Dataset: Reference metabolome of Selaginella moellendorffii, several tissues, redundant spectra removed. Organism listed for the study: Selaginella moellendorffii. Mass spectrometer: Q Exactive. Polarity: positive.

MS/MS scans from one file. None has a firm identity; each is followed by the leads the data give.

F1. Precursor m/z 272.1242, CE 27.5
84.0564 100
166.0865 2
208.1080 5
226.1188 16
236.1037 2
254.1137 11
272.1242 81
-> Likely formula C11H17N3O5 ([M+H]+, ion C11H18N3O5+). Estimated probability 0.76.
Structure candidates for C11H17N3O5 [M+H]+, most likely first: CC1CC2C(O)N=C(N)NC23C(O)C(=O)OC1C3O (10%) | other (90%)
Annotated peaks: 272.1242 precursor | 254.1137 C11H16N3O4+ loss of H2O | 226.1188 C10H16N3O3+ loss of CH2O2 | 208.1080 C10H14N3O2+ loss of CH2O2 + H2O | 84.0564 C3H6N3+

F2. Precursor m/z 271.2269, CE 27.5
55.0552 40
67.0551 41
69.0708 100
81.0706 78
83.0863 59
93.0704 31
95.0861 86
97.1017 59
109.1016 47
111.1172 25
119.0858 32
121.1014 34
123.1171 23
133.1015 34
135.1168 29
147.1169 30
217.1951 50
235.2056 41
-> Composition C16H31O3+; not identified further. Likely class: Fatty Acyls. Estimated probability 1.00.
Annotated peaks: 235.2056 C16H27O+ loss of 2 H2O | 217.1951 C16H25+ loss of 3 H2O | 147.1169 C11H15+ | 135.1168 C10H15+ | 133.1015 C10H13+ | 123.1171 C9H15+ | 121.1014 C9H13+ | 119.0858 C9H11+ | 111.1172 C8H15+ | 109.1016 C8H13+ | 97.1017 C7H13+ | 95.0861 C7H11+ | 93.0704 C7H9+ | 83.0863 C6H11+ | 81.0706 C6H9+ | 69.0708 C5H9+ | 67.0551 C5H7+ | 55.0552 C4H7+

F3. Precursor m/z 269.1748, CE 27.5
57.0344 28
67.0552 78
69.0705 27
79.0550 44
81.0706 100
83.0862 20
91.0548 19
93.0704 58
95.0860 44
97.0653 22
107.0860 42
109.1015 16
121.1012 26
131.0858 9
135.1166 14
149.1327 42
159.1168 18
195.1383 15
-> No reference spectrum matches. No confident formula. Fragments with one fitting formula: 149.1327 C11H17+, 135.1166 C10H15+, 121.1012 C9H13+, 109.1015 C8H13+, 107.0860 C8H11+, 97.0653 C6H9O+, 95.0860 C7H11+, 93.0704 C7H9+, 91.0548 C7H7+, 83.0862 C6H11+, 81.0706 C6H9+, 69.0705 C5H9+.

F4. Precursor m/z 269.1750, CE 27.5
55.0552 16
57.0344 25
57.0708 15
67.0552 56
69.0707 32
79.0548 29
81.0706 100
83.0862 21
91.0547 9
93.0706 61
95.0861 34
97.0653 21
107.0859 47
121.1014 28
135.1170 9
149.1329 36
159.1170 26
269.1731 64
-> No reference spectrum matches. No confident formula. Fragments with one fitting formula: 149.1329 C11H17+, 135.1170 C10H15+, 121.1014 C9H13+, 107.0859 C8H11+, 97.0653 C6H9O+, 95.0861 C7H11+, 93.0706 C7H9+, 91.0547 C7H7+, 83.0862 C6H11+, 79.0548 C6H7+.

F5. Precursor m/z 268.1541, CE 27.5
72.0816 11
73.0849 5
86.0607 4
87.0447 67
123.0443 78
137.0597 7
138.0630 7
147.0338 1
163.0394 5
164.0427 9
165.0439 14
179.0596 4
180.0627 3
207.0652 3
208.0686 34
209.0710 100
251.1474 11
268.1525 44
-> Tentative composition C14H22NO4+.

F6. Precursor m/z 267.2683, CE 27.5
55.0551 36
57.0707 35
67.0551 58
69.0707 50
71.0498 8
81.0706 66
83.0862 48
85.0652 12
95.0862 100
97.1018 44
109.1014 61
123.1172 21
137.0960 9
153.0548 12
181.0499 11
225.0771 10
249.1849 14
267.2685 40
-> Tentatively the lipid FOH 18:2 (C18H34O, [M+H]+). Estimated probability 0.52.
Annotated peaks: 267.2685 precursor | 123.1172 C9H15+ | 109.1014 C8H13+ | 97.1018 C7H13+ | 95.0862 C7H11+ | 85.0652 C5H9O+ | 83.0862 C6H11+ | 81.0706 C6H9+ | 71.0498 C4H7O+ | 69.0707 C5H9+ | 67.0551 C5H7+ | 57.0707 C4H9+ | 55.0551 C4H7+

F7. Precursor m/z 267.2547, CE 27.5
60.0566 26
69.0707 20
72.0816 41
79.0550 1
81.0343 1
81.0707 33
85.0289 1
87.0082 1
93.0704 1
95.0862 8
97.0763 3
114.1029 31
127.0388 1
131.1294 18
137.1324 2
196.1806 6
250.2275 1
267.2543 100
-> Tentative composition C15H31N4+. Estimated probability 0.51.
Annotated peaks: 267.2543 precursor | 196.1806 C11H22N3+ loss of C4H9N | 137.1324 C10H17+ | 131.1294 C5H15N4+ | 114.1029 C5H12N3+ | 97.0763 C5H9N2+ | 95.0862 C7H11+ | 81.0707 C6H9+ | 72.0816 C4H10N+ | 69.0707 C5H9+

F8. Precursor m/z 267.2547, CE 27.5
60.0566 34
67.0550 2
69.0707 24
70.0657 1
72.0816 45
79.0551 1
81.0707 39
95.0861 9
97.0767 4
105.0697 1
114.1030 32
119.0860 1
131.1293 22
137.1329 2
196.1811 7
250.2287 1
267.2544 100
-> Tentative composition C15H31N4+. Estimated probability 0.51.
Annotated peaks: 267.2544 precursor | 196.1811 C11H22N3+ loss of C4H9N | 137.1329 C10H17+ | 131.1293 C5H15N4+ | 114.1030 C5H12N3+ | 97.0767 C5H9N2+ | 95.0861 C7H11+ | 81.0707 C6H9+ | 72.0816 C4H10N+ | 69.0707 C5H9+

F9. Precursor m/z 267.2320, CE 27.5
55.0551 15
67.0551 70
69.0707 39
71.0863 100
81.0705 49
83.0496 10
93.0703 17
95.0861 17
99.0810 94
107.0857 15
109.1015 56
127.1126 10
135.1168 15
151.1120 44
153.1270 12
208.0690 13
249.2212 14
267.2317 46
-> Likely formula C17H30O2 ([M+H]+, ion C17H31O2+). Estimated probability 0.84.
Annotated peaks: 267.2317 precursor | 249.2212 C17H29O+ loss of H2O | 153.1270 C10H17O+ | 151.1120 C10H15O+ | 135.1168 C10H15+ | 127.1126 C8H15O+ | 109.1015 C8H13+ | 107.0857 C8H11+ | 99.0810 C6H11O+ | 95.0861 C7H11+ | 93.0703 C7H9+ | 83.0496 C5H7O+ | 81.0705 C6H9+ | 71.0863 C5H11+ | 69.0707 C5H9+ | 67.0551 C5H7+ | 55.0551 C4H7+

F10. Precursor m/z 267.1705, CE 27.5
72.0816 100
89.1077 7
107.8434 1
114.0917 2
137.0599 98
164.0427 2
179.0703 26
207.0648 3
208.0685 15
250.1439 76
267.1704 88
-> [M+H]+ of C14H22N2O3, probably COc1cc(CCC(=O)NCCCCN)ccc1O. Likely class: Phenols. Estimated probability 0.77.
Structure candidates for C14H22N2O3 [M+H]+, most likely first: COc1cc(CCC(=O)NCCCCN)ccc1O (77%) | other (23%)
Annotated peaks: 267.1704 precursor | 250.1439 C14H20NO3+ loss of NH3 | 179.0703 C10H11O3+ (*C(=O)CCc1ccc(O)c(OC)c1) | 137.0599 C8H9O2+ (*Cc1ccc(O)c(OC)c1) | 89.1077 C4H13N2+ (*NCCCCN) | 72.0816 C4H10N+ (*CCCCN)

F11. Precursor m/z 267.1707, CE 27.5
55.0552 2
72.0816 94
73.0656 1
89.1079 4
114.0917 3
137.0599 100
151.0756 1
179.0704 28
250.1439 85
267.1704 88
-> [M+H]+ of C14H22N2O3, probably COc1cc(CCC(=O)NCCCCN)ccc1O. Likely class: Phenols. Estimated probability 0.77.
Structure candidates for C14H22N2O3 [M+H]+, most likely first: COc1cc(CCC(=O)NCCCCN)ccc1O (77%) | other (23%)
Annotated peaks: 267.1704 precursor | 250.1439 C14H20NO3+ loss of NH3 | 179.0704 C10H11O3+ (*C(=O)CCc1ccc(O)c(OC)c1) | 137.0599 C8H9O2+ (*Cc1ccc(O)c(OC)c1) | 72.0816 C4H10N+ (*CCCCN)

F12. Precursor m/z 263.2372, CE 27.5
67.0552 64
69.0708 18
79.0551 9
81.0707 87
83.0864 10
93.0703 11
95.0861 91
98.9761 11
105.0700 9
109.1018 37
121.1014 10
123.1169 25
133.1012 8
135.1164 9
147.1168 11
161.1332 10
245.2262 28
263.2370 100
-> Composition C18H31O+; not identified further. Likely class: Fatty Acyls. Estimated probability 1.00.
Annotated peaks: 263.2370 precursor | 245.2262 C18H29+ loss of H2O | 161.1332 C12H17+ | 147.1168 C11H15+ | 135.1164 C10H15+ | 133.1012 C10H13+ | 123.1169 C9H15+ | 121.1014 C9H13+ | 109.1018 C8H13+ | 105.0700 C8H9+ | 95.0861 C7H11+ | 93.0703 C7H9+ | 83.0864 C6H11+ | 81.0707 C6H9+ | 79.0551 C6H7+ | 69.0708 C5H9+ | 67.0552 C5H7+

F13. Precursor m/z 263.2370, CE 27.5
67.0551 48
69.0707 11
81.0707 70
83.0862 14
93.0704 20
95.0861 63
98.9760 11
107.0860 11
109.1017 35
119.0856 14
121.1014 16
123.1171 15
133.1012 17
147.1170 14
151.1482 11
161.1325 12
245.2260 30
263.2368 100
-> Composition C18H31O+; not identified further. Likely class: Fatty Acyls. Estimated probability 1.00.
Annotated peaks: 263.2368 precursor | 245.2260 C18H29+ loss of H2O | 161.1325 C12H17+ | 151.1482 C11H19+ | 147.1170 C11H15+ | 133.1012 C10H13+ | 123.1171 C9H15+ | 121.1014 C9H13+ | 119.0856 C9H11+ | 109.1017 C8H13+ | 107.0860 C8H11+ | 95.0861 C7H11+ | 93.0704 C7H9+ | 83.0862 C6H11+ | 81.0707 C6H9+ | 69.0707 C5H9+ | 67.0551 C5H7+

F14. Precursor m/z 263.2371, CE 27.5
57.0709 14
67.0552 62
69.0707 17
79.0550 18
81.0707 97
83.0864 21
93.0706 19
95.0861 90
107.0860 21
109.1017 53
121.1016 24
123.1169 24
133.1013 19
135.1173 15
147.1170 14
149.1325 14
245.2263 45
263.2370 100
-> Composition C18H31O+; not identified further. Likely class: Fatty Acyls. Estimated probability 1.00.
Annotated peaks: 263.2370 precursor | 245.2263 C18H29+ loss of H2O | 149.1325 C11H17+ | 147.1170 C11H15+ | 135.1173 C10H15+ | 133.1013 C10H13+ | 123.1169 C9H15+ | 121.1016 C9H13+ | 109.1017 C8H13+ | 107.0860 C8H11+ | 95.0861 C7H11+ | 93.0706 C7H9+ | 83.0864 C6H11+ | 81.0707 C6H9+ | 79.0550 C6H7+ | 69.0707 C5H9+ | 67.0552 C5H7+ | 57.0709 C4H9+

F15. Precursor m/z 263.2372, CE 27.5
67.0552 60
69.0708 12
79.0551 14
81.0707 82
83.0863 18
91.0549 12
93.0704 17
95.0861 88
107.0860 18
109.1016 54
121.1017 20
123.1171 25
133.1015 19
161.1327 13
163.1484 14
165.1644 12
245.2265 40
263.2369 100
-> Composition C18H31O+; not identified further. Likely class: Fatty Acyls. Estimated probability 1.00.
Annotated peaks: 263.2369 precursor | 245.2265 C18H29+ loss of H2O | 165.1644 C12H21+ loss of C6H10O | 163.1484 C12H19+ | 161.1327 C12H17+ | 133.1015 C10H13+ | 123.1171 C9H15+ | 121.1017 C9H13+ | 109.1016 C8H13+ | 107.0860 C8H11+ | 95.0861 C7H11+ | 93.0704 C7H9+ | 91.0549 C7H7+ | 83.0863 C6H11+ | 81.0707 C6H9+ | 79.0551 C6H7+ | 69.0708 C5H9+ | 67.0552 C5H7+

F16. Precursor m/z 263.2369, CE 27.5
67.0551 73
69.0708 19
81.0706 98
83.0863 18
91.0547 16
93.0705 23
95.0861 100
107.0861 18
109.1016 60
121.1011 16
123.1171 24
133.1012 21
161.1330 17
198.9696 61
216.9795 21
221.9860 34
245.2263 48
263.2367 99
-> Composition C18H31O+; not identified further. Likely class: Fatty Acyls. Estimated probability 1.00.
Annotated peaks: 263.2367 precursor | 245.2263 C18H29+ loss of H2O | 161.1330 C12H17+ | 133.1012 C10H13+ | 123.1171 C9H15+ | 121.1011 C9H13+ | 109.1016 C8H13+ | 107.0861 C8H11+ | 95.0861 C7H11+ | 93.0705 C7H9+ | 91.0547 C7H7+ | 83.0863 C6H11+ | 81.0706 C6H9+ | 69.0708 C5H9+ | 67.0551 C5H7+

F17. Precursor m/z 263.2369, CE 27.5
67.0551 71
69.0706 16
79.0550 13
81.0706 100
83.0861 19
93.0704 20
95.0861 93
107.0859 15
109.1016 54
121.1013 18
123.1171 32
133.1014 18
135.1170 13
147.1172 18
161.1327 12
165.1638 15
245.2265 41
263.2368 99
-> Composition C18H31O+; not identified further. Likely class: Fatty Acyls. Estimated probability 1.00.
Annotated peaks: 263.2368 precursor | 245.2265 C18H29+ loss of H2O | 165.1638 C12H21+ loss of C6H10O | 161.1327 C12H17+ | 147.1172 C11H15+ | 135.1170 C10H15+ | 133.1014 C10H13+ | 123.1171 C9H15+ | 121.1013 C9H13+ | 109.1016 C8H13+ | 107.0859 C8H11+ | 95.0861 C7H11+ | 93.0704 C7H9+ | 83.0861 C6H11+ | 81.0706 C6H9+ | 79.0550 C6H7+ | 69.0706 C5H9+ | 67.0551 C5H7+

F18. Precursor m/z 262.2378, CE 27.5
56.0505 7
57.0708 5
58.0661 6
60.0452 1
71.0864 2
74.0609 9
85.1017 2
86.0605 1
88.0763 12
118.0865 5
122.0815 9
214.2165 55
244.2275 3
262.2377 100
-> [M+H]+ of C14H31NO3; a weak lead is N,N-bis(2-hydroxyethyl)decan-1-amine oxide, CCCCCCCCCC[N+]([O-])(CCO)CCO or something close to it. Estimated probability 0.65.
Structure candidates for C14H31NO3 [M+H]+, most likely first: N,N-bis(2-hydroxyethyl)decan-1-amine oxide, CCCCCCCCCC[N+]([O-])(CCO)CCO (65%) | other (35%)
Annotated peaks: 262.2377 precursor | 244.2275 C14H30NO2+ loss of H2O | 214.2165 C13H28NO+ loss of CH4O2 | 122.0815 C4H12NO3+ | 118.0865 C5H12NO2+ | 88.0763 C4H10NO+ | 74.0609 C3H8NO+ | 71.0864 C5H11+ | 58.0661 C3H8N+ | 57.0708 C4H9+ | 56.0505 C3H6N+

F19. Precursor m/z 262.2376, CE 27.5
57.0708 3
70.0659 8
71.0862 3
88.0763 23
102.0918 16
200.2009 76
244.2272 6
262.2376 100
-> [M+H]+ of C14H31NO3, probably 2-[2-(2-hydroxyethoxy)ethyl-octylamino]ethanol, CCCCCCCCN(CCO)CCOCCO. Likely class: Organonitrogen compounds. Estimated probability 0.70.
Structure candidates for C14H31NO3 [M+H]+, most likely first: 2-[2-(2-hydroxyethoxy)ethyl-octylamino]ethanol, CCCCCCCCN(CCO)CCOCCO (70%) | other (30%)
Annotated peaks: 262.2376 precursor | 244.2272 C14H30NO2+ loss of H2O | 200.2009 C12H26NO+ (*CCN(CCO)CCCCCCCC) | 102.0918 C5H12NO+ | 88.0763 C4H10NO+ | 70.0659 C4H8N+ | 57.0708 C4H9+ (*CCCC)

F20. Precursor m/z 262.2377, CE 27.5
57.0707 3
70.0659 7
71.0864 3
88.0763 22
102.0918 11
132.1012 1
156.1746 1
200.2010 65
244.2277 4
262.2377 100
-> [M+H]+ of C14H31NO3, probably 2-[2-(2-hydroxyethoxy)ethyl-octylamino]ethanol, CCCCCCCCN(CCO)CCOCCO. Likely class: Organonitrogen compounds. Estimated probability 0.70.
Structure candidates for C14H31NO3 [M+H]+, most likely first: 2-[2-(2-hydroxyethoxy)ethyl-octylamino]ethanol, CCCCCCCCN(CCO)CCOCCO (70%) | other (30%)
Annotated peaks: 262.2377 precursor | 244.2277 C14H30NO2+ loss of H2O | 200.2010 C12H26NO+ (*CCN(CCO)CCCCCCCC) | 102.0918 C5H12NO+ | 88.0763 C4H10NO+ | 70.0659 C4H8N+ | 57.0707 C4H9+ (*CCCC)

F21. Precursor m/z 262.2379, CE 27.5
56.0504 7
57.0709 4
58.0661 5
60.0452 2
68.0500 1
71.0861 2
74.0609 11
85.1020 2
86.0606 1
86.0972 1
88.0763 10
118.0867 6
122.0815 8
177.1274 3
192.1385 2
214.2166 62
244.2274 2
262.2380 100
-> [M+H]+ of C14H31NO3; a weak lead is N,N-bis(2-hydroxyethyl)decan-1-amine oxide, CCCCCCCCCC[N+]([O-])(CCO)CCO or something close to it. Estimated probability 0.64.
Structure candidates for C14H31NO3 [M+H]+, most likely first: N,N-bis(2-hydroxyethyl)decan-1-amine oxide, CCCCCCCCCC[N+]([O-])(CCO)CCO (64%) | other (36%)
Annotated peaks: 262.2380 precursor | 214.2166 C13H28NO+ loss of CH4O2 | 122.0815 C4H12NO3+ | 118.0867 C5H12NO2+ | 88.0763 C4H10NO+ | 74.0609 C3H8NO+ | 58.0661 C3H8N+ | 57.0709 C4H9+ | 56.0504 C3H6N+

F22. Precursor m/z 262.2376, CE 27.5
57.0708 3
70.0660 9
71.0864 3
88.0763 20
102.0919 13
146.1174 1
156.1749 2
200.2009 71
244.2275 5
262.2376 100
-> [M+H]+ of C14H31NO3, probably 2-[2-(2-hydroxyethoxy)ethyl-octylamino]ethanol, CCCCCCCCN(CCO)CCOCCO. Likely class: Organonitrogen compounds. Estimated probability 0.70.
Structure candidates for C14H31NO3 [M+H]+, most likely first: 2-[2-(2-hydroxyethoxy)ethyl-octylamino]ethanol, CCCCCCCCN(CCO)CCOCCO (70%) | other (30%)
Annotated peaks: 262.2376 precursor | 244.2275 C14H30NO2+ loss of H2O | 200.2009 C12H26NO+ (*CCN(CCO)CCCCCCCC) | 102.0919 C5H12NO+ | 88.0763 C4H10NO+ | 71.0864 C5H11+ (*CCCCC) | 70.0660 C4H8N+ | 57.0708 C4H9+ (*CCCC)

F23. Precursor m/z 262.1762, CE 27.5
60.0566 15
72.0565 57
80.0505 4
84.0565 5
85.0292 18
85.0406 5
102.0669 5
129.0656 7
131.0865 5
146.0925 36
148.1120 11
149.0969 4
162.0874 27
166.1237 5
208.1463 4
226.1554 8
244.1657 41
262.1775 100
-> Tentative composition C11H24N3O4+. Estimated probability 0.58.
Annotated peaks: 262.1775 precursor | 244.1657 C11H22N3O3+ loss of H2O | 226.1554 C11H20N3O2+ loss of 2 H2O | 166.1237 C10H16NO+ loss of CH8N2O3 | 162.0874 C5H12N3O3+ | 149.0969 C10H13O+ | 148.1120 C10H14N+ | 146.0925 C5H12N3O2+ | 131.0865 C10H11+ | 129.0656 C5H9N2O2+ | 102.0669 C3H8N3O+ | 85.0406 C3H5N2O+ | 85.0292 C4H5O2+ | 84.0565 C3H6N3+ | 80.0505 C5H6N+

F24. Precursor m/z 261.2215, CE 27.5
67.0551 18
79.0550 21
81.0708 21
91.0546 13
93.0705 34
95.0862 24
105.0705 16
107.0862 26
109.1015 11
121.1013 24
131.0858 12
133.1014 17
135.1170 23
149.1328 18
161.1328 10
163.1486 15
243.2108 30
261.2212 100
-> Tentatively the lipid FA 18:3 (C18H30O2, [M+H-H2O]+). Estimated probability 0.54.
Annotated peaks: 261.2212 precursor | 243.2108 C18H27+ loss of H2O | 163.1486 C12H19+ loss of C6H10O | 161.1328 C12H17+ | 149.1328 C11H17+ | 135.1170 C10H15+ | 133.1014 C10H13+ | 131.0858 C10H11+ | 121.1013 C9H13+ | 109.1015 C8H13+ | 107.0862 C8H11+ | 105.0705 C8H9+ | 95.0862 C7H11+ | 93.0705 C7H9+ | 91.0546 C7H7+ | 81.0708 C6H9+ | 79.0550 C6H7+ | 67.0551 C5H7+

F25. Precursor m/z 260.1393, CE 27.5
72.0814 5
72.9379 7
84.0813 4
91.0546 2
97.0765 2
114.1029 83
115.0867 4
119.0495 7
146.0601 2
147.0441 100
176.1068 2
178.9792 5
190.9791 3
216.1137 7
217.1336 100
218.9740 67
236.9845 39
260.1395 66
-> Tentative composition C14H18N3O2+. Estimated probability 0.66.
Annotated peaks: 260.1395 precursor | 217.1336 C13H17N2O+ loss of HNCO | 216.1137 C12H14N3O+ loss of C2H4O | 147.0441 C9H7O2+ | 119.0495 C8H7O+ | 115.0867 C5H11N2O+ | 114.1029 C5H12N3+ | 72.0814 C4H10N+
